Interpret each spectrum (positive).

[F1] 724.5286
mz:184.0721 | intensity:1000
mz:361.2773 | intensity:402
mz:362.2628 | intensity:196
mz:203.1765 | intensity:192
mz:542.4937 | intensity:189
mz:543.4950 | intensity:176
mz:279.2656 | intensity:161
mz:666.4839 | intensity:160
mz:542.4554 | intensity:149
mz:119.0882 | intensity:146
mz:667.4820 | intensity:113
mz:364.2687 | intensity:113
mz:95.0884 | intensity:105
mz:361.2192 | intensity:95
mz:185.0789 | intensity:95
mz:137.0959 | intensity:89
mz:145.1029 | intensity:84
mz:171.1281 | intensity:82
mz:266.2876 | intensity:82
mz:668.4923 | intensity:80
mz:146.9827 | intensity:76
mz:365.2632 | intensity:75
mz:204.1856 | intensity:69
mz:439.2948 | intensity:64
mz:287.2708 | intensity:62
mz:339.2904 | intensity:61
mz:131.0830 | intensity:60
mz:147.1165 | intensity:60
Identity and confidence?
Tentative composition C41H75NO7P+. RT = 7.7 min.
Peaks:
137.0959 = C9H13O+
147.1165 = C11H15+
184.0721 = C5H15NO4P+
339.2904 = C21H39O3+
361.2773 = C26H35N+•
439.2948 = C25H44O4P+
542.4554 = C35H60NO3+
542.4937 = C36H64NO2+
666.4839 = C38H69NO6P+ (loss of C3H6O)

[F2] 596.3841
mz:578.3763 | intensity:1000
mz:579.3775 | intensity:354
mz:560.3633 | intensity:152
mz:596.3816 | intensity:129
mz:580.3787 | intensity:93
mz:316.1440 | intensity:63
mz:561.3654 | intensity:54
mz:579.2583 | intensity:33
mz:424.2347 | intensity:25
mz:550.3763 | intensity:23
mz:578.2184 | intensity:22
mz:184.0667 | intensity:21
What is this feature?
Precursor loses H2O to 578.3763, 2 H2O to 560.3633. RT = 8.0 min

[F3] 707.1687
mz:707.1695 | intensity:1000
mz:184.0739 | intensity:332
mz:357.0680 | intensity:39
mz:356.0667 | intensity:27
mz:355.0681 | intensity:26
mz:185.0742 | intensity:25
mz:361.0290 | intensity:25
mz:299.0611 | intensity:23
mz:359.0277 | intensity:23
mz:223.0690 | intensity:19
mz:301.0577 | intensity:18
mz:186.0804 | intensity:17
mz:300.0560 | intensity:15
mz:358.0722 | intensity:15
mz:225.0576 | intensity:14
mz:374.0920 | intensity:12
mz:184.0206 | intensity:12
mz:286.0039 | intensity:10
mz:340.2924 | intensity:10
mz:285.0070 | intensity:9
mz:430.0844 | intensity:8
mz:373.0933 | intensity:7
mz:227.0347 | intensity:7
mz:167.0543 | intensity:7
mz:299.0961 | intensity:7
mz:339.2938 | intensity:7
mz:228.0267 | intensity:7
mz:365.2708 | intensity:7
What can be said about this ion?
Reads as siloxane background ion. A better scan would help confirm this. (p = 0.93). RT = 8.5 min

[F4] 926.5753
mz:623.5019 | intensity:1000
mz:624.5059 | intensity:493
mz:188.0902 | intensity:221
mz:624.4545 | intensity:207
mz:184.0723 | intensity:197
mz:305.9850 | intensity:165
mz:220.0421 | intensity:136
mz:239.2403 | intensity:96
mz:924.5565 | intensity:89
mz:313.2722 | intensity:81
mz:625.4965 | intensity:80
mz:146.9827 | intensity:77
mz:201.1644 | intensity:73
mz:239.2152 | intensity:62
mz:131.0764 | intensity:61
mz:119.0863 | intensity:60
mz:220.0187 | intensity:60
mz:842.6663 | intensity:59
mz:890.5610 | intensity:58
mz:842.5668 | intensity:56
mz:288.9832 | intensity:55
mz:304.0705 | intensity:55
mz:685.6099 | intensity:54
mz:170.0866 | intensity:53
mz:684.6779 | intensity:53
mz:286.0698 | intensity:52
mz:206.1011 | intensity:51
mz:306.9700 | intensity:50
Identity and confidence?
Tentative composition C49H85NO13P+. Class: Glycerophospholipids. (p = 0.79). RT = 8.6 min.
Peaks:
119.0863 = C9H11+
184.0723 = C5H15NO4P+
201.1644 = C15H21+
206.1011 = C8H16NO5+
305.9850 = C5H9NO12P+
313.2722 = C19H37O3+
624.4545 = C39H63NO3P+
625.4965 = C37H70O5P+
685.6099 = C45H81O4+

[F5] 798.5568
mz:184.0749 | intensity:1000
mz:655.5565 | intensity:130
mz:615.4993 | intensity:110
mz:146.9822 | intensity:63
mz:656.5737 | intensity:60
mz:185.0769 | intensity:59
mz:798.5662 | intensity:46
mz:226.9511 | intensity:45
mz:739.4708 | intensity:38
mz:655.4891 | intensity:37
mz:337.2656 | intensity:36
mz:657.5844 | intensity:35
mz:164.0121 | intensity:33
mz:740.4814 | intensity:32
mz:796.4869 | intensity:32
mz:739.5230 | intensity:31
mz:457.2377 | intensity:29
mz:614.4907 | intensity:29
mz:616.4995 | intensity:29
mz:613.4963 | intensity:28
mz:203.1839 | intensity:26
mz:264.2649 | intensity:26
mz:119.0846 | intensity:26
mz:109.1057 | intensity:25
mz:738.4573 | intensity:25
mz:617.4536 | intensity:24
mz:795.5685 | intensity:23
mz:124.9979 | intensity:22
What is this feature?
Tentatively the lipid PC 36:4;O (C44H80NO9P, [M+H]+). (p = 0.59). RT = 9.0 min.
Peaks:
184.0749 = C12H10NO+
615.4993 = C39H67O5+
798.5662 = C44H81NO9P+ precursor

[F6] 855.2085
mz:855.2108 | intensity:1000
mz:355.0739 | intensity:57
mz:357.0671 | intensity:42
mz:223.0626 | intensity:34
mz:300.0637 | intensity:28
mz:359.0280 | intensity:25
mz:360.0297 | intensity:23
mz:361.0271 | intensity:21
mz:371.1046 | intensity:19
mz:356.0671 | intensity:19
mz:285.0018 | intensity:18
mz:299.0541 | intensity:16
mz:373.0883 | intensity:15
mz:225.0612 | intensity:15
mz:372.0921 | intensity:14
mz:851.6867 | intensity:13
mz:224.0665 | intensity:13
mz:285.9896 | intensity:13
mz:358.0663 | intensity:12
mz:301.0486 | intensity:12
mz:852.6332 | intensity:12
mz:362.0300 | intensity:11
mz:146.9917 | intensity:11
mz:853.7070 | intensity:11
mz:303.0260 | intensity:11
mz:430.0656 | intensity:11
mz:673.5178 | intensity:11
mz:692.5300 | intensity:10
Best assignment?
Tentative composition C42H40NaO18+. (p = 0.52). RT = 9.3 min.
Peaks:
146.9917 = C4H3O6+
225.0612 = C7H13O8+
300.0637 = C16H12O6+•
359.0280 = C6H15O17+
360.0297 = C11H13NaO12+•
855.2108 = C42H40NaO18+ precursor

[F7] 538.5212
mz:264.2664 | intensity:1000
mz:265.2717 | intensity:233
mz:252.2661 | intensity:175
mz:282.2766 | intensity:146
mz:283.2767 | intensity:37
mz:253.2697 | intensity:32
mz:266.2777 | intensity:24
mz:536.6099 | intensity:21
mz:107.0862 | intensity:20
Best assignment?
Composition C34H68NO3+; not identified further. A better scan would help confirm this. RT = 9.3 min

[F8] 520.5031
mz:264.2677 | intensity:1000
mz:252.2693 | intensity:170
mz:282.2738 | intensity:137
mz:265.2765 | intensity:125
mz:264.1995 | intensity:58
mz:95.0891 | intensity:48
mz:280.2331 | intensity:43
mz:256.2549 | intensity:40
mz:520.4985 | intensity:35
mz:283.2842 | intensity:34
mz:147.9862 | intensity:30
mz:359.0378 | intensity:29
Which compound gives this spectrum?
Probably Cer 34:1;O2, C34H67NO3, as [M+H-H2O]+. (p = 0.75). RT = 9.3 min.
Peaks:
252.2693 = C17H34N+
264.2677 = C18H34N+

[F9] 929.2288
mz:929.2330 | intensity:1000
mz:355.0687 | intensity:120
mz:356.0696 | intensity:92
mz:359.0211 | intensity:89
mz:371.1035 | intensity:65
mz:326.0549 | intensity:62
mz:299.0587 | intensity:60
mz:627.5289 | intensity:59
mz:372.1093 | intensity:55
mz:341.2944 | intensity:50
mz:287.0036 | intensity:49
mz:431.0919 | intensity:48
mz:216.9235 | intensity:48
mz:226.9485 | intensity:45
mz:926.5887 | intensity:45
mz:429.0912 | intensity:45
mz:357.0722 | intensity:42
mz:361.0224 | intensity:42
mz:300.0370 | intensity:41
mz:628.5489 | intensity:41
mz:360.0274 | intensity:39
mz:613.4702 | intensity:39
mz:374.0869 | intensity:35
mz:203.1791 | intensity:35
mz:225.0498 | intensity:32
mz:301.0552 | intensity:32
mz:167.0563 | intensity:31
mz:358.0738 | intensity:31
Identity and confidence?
Reads as siloxane background ion. A better scan would help confirm this. (p = 0.93). RT = 9.6 min

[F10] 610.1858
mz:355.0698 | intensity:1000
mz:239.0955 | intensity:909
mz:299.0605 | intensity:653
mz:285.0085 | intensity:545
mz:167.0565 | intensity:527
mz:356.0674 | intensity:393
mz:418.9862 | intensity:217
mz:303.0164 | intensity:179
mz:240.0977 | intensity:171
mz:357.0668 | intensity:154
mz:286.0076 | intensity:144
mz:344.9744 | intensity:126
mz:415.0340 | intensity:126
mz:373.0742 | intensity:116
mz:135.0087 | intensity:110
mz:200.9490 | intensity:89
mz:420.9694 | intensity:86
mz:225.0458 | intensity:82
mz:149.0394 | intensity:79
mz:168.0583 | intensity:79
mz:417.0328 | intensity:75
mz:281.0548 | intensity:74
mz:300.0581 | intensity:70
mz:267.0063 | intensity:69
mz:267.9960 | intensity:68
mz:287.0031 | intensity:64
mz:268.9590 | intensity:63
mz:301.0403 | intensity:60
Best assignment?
Reads as siloxane background ion. A better scan would help confirm this. (p = 0.93). RT = 9.7 min

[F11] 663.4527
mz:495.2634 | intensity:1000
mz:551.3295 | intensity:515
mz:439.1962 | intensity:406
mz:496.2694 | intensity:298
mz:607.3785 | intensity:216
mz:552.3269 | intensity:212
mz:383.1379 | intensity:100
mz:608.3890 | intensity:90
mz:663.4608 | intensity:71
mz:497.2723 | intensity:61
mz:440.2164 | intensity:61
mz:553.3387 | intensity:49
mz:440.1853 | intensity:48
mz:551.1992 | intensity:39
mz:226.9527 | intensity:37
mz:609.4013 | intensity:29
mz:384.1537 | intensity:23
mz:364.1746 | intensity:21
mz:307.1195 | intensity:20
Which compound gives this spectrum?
Likely formula C42H63O4P ([M+H]+, ion C42H64O4P+). A better scan would help confirm this. (p = 0.84). RT = 9.7 min.
Candidates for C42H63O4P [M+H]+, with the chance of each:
Tris(2,4-di-tert-butylphenyl)phosphate, CC(C)(C)c1ccc(OP(=O)(Oc2ccc(C(C)(C)C)cc2C(C)(C)C)Oc2ccc(C(C)(C)C)cc2C(C)(C)C)c(C(C)(C)C)c1, p=38%
not listed, p=62%
Peaks:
383.1379 = C22H24O4P+
495.2634 = C30H40O4P+
551.3295 = C34H48O4P+
663.4608 = C42H64O4P+ precursor

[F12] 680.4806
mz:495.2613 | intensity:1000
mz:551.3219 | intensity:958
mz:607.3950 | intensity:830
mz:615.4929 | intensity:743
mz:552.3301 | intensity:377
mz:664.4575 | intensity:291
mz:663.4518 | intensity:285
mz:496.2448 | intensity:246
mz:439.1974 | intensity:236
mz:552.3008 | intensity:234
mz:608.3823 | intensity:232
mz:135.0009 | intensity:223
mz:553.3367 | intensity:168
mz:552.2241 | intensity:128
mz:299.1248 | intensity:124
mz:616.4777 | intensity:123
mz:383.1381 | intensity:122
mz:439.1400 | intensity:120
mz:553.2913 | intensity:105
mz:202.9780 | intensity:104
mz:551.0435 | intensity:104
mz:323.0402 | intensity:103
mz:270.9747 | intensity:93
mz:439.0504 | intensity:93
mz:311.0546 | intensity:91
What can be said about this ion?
Tentative composition C42H67NO4P+. A better scan would help confirm this. RT = 9.8 min

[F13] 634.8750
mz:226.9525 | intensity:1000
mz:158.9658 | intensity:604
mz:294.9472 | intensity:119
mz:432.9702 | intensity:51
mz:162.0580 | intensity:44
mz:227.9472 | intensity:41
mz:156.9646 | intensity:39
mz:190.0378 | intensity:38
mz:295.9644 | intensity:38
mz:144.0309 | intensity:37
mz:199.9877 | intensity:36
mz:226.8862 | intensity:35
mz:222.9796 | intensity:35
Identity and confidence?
Reads as inorganic or metal-containing ion. (p = 0.80). RT = 12.1 min

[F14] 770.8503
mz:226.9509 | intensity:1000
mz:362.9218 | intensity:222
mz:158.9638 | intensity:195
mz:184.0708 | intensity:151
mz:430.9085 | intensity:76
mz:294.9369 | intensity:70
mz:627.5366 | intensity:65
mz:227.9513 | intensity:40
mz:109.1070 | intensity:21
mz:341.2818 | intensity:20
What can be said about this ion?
Probably not a sample metabolite as such: salt cluster ion, C11H7O18F6Na10+. A better scan would help confirm this. (p = 0.88). RT = 12.2 min

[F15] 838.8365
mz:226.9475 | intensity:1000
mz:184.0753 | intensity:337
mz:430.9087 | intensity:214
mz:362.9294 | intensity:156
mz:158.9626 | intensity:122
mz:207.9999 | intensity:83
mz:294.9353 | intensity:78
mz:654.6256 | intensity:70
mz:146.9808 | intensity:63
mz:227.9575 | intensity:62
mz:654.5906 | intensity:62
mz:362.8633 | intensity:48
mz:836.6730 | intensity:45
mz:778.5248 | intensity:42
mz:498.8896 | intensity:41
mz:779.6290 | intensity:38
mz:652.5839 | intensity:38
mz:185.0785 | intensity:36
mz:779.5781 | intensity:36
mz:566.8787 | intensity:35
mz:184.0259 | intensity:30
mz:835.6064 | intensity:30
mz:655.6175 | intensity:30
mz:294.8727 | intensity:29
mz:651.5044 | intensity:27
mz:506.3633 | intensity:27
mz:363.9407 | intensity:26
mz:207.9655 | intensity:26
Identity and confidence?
Probably not a sample metabolite as such: salt cluster ion, C12H8O20F6Na11+. (p = 0.89). RT = 12.3 min

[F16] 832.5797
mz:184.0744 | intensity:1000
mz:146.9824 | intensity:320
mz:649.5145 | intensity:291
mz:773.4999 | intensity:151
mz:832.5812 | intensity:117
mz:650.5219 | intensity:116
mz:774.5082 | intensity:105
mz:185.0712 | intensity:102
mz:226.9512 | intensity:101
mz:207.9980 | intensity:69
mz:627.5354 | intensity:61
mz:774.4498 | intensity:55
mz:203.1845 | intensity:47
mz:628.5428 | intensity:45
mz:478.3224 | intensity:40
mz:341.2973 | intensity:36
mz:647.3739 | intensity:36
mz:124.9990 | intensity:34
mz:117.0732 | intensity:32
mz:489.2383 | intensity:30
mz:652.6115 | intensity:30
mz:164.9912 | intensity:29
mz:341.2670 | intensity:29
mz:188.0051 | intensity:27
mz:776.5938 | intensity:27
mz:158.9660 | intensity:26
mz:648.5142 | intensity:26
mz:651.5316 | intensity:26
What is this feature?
Tentative composition C46H84NNaO8P+. Class: Glycerophospholipids. (p = 0.61). RT = 12.3 min.
Peaks:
146.9824 = C2H5NaO4P+
207.9980 = C3H8NNaO6P+
650.5219 = C37H74NNaO4P+
774.5082 = C42H74NNaO8P+ (loss of C4H10)
832.5812 = C46H84NNaO8P+ precursor

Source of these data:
Source given for the study: animalia
Instrument: maXis
Preparation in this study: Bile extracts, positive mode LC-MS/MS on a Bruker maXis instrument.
Method: positive mode LC-MS/MS, maXis
Material: bile
Title: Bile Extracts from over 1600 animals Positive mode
Keywords: Bile Acids, Animals, Bile Salts
Accession: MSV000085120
